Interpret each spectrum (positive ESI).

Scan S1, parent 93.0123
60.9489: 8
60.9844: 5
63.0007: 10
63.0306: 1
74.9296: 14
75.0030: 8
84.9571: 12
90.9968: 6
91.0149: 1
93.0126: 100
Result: Best ion formula, uncertain: CH5N2OS+. This scan alone may not settle the call. Retention time: 2.7 min.

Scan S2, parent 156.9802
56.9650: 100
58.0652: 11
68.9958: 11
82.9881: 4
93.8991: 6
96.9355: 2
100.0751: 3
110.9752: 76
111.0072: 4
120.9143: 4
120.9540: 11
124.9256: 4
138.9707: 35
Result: Reads as inorganic or metal-containing ion. Estimated probability 0.80. Retention time: 2.7 min.

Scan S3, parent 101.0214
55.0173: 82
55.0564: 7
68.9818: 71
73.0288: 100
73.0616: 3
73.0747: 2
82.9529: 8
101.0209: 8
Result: Ion C4H5O3+, likely [M+H]+ of C4H4O3; structure open. Estimated probability 0.83. Retention time: 2.7 min.
Fragment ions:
55.0173 C3H3O+ loss of CH2O2
73.0288 C3H5O2+ loss of CO

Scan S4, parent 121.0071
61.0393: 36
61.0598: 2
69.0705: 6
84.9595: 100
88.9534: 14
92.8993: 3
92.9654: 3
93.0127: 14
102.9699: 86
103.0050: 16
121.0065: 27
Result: Reads as inorganic or metal-containing ion. Estimated probability 0.80. Retention time: 3.0 min.

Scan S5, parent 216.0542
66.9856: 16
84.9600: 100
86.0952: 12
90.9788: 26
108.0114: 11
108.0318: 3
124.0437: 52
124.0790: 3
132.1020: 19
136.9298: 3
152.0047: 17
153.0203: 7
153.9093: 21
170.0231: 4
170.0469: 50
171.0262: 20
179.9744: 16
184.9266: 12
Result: Precursor loses CH2O2 to 170.0469. Retention time: 2.9 min.

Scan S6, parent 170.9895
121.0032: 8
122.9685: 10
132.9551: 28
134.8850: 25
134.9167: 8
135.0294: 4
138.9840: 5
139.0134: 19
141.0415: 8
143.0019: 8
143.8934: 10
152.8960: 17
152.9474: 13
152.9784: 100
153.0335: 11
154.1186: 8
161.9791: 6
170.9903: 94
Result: Composition C4H4NaO6+; not identified further. This scan alone may not settle the call. Retention time: 3.0 min.

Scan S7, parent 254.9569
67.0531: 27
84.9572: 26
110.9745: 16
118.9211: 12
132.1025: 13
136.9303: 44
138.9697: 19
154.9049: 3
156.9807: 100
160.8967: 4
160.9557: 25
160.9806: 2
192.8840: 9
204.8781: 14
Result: Reads as inorganic or metal-containing ion. Estimated probability 0.80. Retention time: 2.8 min.

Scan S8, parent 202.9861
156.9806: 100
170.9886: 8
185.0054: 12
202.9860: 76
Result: Reads as inorganic or metal-containing ion. This scan alone may not settle the call. Estimated probability 0.78. Retention time: 2.8 min.

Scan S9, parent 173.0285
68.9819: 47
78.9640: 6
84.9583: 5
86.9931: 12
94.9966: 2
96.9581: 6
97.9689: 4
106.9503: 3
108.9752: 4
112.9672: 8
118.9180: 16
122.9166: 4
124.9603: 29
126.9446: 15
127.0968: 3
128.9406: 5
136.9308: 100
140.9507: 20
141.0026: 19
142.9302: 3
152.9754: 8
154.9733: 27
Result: Reads as inorganic or metal-containing ion. Estimated probability 0.80. Retention time: 2.9 min.

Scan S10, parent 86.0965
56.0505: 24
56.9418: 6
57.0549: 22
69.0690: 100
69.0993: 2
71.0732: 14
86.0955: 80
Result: Ion C5H12N+, likely [M+H]+ of C5H11N; structure open. Estimated probability 0.89. Retention time: 2.8 min.
Fragment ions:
56.0505 C3H6N+ loss of C2H6
69.0690 C5H9+ loss of NH3
86.0955 C5H12N+ (precursor)
Ranked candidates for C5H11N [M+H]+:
pentan-2-imine, CCCC(C)=N: 0.11
2-methylbutan-1-imine, CCC(C)C=N: 0.07
something else: 0.82

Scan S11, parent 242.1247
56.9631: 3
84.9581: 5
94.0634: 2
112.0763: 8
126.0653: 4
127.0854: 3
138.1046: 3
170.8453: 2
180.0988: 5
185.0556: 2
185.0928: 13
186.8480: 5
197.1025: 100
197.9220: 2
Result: Ion C9H16N5O3+, likely [M+H]+ of C9H15N5O3; structure open. Estimated probability 0.85. Retention time: 3.0 min.
Fragment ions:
112.0763 C6H10NO+
185.0928 C8H13N2O3+ loss of CH3N3
197.1025 C8H13N4O2+ loss of CH3NO
Ranked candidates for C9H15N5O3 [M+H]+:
[(4-butyl-2,5-dioxoimidazolidin-4-yl)methylideneamino]urea, CCCCC1(C=NNC(N)=O)NC(=O)NC1=O: 0.19
something else: 0.81

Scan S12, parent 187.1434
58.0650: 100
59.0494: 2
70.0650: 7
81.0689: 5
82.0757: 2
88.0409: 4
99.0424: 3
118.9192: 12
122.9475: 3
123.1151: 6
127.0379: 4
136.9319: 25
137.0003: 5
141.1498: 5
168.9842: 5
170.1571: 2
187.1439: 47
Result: Tentatively 2,2,6,6-tetramethyl-4-nitropiperidine, CC1(C)CC([N+](=O)[O-])CC(C)(C)N1 (C9H18N2O2, [M+H]+). Class: Allyl-type 1,3-dipolar organic compounds. Estimated probability 0.65. Retention time: 3.2 min.
Fragment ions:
58.0650 C3H8N+
70.0650 C4H8N+
81.0689 C6H9+
88.0409 C3H6NO2+ loss of C6H13N
187.1439 C9H19N2O2+ (precursor)
Ranked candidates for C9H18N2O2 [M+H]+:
2,2,6,6-tetramethyl-4-nitropiperidine, CC1(C)CC([N+](=O)[O-])CC(C)(C)N1: 0.65
(2,2,6,6-tetramethylpiperidin-4-yl) nitrite, CC1(C)CC(ON=O)CC(C)(C)N1: 0.04
something else: 0.31

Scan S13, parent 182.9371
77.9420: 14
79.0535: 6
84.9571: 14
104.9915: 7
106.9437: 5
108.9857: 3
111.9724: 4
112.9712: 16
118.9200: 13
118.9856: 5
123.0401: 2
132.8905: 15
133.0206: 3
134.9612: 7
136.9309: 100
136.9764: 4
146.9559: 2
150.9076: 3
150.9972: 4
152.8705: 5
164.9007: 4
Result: Best ion formula, uncertain: C5H2ClNaO2P+. This scan alone may not settle the call. Estimated probability 0.71. Retention time: 3.0 min.

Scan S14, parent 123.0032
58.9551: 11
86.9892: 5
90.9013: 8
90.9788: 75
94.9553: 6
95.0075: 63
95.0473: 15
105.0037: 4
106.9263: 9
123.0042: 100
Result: Reads as inorganic or metal-containing ion. Estimated probability 0.80. Retention time: 3.0 min.

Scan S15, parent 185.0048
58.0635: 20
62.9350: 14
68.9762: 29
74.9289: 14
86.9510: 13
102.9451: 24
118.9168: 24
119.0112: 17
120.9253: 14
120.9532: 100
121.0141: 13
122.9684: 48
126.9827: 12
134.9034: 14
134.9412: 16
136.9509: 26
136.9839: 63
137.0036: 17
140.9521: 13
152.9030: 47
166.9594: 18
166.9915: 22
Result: Reads as inorganic or metal-containing ion. This scan alone may not settle the call. Estimated probability 0.78. Retention time: 3.2 min.

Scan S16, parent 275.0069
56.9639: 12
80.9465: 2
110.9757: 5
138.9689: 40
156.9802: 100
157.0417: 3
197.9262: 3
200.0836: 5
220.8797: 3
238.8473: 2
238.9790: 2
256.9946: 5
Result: Reads as inorganic or metal-containing ion. Estimated probability 0.80. Retention time: 2.8 min.

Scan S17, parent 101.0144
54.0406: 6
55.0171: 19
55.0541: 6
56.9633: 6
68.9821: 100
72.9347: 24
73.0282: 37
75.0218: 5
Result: Reads as inorganic or metal-containing ion. This scan alone may not settle the call. Estimated probability 0.77. Retention time: 2.8 min.

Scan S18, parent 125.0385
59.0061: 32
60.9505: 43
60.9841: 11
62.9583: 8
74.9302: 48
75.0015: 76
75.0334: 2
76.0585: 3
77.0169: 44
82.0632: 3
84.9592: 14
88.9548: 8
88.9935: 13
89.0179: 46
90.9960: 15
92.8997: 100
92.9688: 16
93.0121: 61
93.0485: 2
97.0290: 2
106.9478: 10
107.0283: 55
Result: Probably not a sample metabolite as such: aluminium adduct ion, AlC2H10O4+. This scan alone may not settle the call. Estimated probability 0.77. Retention time: 3.1 min.

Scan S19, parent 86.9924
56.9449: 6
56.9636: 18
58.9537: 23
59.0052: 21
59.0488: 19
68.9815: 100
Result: Precursor loses H2O to 68.9815. Retention time: 3.0 min.

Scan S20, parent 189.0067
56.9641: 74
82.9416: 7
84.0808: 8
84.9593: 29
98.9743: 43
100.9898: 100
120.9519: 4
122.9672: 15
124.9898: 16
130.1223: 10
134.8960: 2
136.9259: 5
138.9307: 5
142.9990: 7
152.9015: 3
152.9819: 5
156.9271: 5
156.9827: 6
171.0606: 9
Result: Probably not a sample metabolite as such: calcium adduct ion, CaC5H9O5+. Estimated probability 0.86. Retention time: 2.9 min.

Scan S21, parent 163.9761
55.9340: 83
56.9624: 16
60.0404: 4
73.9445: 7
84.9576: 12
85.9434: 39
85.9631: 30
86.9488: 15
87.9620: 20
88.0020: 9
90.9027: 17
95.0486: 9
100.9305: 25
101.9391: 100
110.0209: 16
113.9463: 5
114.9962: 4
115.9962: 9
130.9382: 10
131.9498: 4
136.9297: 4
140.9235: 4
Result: Reads as inorganic or metal-containing ion. Estimated probability 0.80. Retention time: 3.0 min.

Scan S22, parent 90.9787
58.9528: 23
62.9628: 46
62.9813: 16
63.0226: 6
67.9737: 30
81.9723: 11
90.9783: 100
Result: Reads as inorganic or metal-containing ion. Estimated probability 0.80. Retention time: 3.2 min.

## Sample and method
Species: Mus musculus
Instrument: 6545 Q-TOF LC/MS
Latitude and longitude as deposited: 40.00 N, 83.02 W
Health: ARDS
Extract: chloroform-methanol-water (1:3:1)
Treatment: ARDS, LPS
Material: bronchoalveolar lavage fluid
Title: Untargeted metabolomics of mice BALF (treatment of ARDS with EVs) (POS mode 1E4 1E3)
Tags: BALF, Mouse, ARDS, lung inflammation, Extracellular vesicles
Repository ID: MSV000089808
